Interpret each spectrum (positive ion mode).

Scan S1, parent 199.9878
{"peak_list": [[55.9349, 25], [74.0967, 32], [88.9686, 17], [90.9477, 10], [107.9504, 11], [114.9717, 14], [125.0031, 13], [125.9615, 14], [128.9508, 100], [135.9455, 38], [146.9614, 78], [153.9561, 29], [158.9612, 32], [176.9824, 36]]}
Likely inorganic or metal-containing ion. (p = 0.80). tR 38 s.

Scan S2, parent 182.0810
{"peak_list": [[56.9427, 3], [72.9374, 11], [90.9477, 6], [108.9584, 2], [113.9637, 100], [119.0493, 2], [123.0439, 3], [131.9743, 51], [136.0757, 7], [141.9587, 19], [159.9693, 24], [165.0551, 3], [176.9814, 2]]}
Ion formula C9H12NO3+; adduct and structure open. Some main peaks are unassigned, so the spectrum may be mixed. tR 39 s.

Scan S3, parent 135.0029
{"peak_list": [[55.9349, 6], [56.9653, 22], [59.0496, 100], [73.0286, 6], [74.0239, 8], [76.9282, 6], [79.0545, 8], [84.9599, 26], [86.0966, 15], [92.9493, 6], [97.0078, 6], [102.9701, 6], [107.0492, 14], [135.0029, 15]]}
Unassigned. tR 38 s.

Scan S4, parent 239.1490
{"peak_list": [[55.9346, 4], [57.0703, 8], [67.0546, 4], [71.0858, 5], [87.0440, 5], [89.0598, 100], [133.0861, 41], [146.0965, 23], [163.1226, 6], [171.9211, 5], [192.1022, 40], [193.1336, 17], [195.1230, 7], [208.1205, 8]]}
Low-mass fragments fit 163.1226 C10H15N2+, 133.0861 C6H13O3+, 89.0598 C4H9O2+, 71.0858 C5H11+, 57.0703 C4H9+. tR 39 s.

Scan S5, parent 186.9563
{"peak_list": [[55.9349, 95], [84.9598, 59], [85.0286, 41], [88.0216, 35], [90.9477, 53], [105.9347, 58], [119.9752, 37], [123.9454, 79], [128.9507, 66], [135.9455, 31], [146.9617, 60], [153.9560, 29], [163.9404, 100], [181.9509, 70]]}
Likely inorganic or metal-containing ion. (p = 0.80). tR 38 s.

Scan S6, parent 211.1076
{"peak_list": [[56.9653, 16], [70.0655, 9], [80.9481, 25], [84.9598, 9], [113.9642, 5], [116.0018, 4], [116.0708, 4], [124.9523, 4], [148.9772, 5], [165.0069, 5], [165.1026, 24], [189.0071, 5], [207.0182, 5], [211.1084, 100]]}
Tentative composition C10H15N2O3+. tR 38 s.

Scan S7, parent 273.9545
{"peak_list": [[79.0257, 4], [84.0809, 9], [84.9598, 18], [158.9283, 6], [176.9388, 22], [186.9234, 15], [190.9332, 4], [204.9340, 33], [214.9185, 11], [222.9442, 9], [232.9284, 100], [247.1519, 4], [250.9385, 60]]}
Likely inorganic or metal-containing ion. (p = 0.80). tR 39 s.

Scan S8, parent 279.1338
{"peak_list": [[80.9481, 22], [84.9598, 13], [86.0602, 12, "C4H8NO+"], [104.1070, 34, "C5H14NO+"], [116.0709, 20, "C5H10NO2+"], [120.0810, 96, "C8H10N+"], [124.0872, 28], [132.0656, 100, "C5H10NO3+"], [136.0762, 12, "C8H10NO+"], [149.0213, 12], [156.0115, 18], [204.0442, 50], [221.0192, 50], [279.1332, 17, "C14H19N2O4+ precursor"]]}
Tentatively NC(Cc1ccccc1)C(=O)N1CC(O)CC1C(=O)O or a related isomer (C14H18N2O4, [M+H]+). Class: Carboxylic acids and derivatives. (p = 0.63). tR 39 s.
Ranked candidates for C14H18N2O4 [M+H]+: NC(Cc1ccccc1)C(=O)N1CC(O)CC1C(=O)O 0.63 | something else 0.37
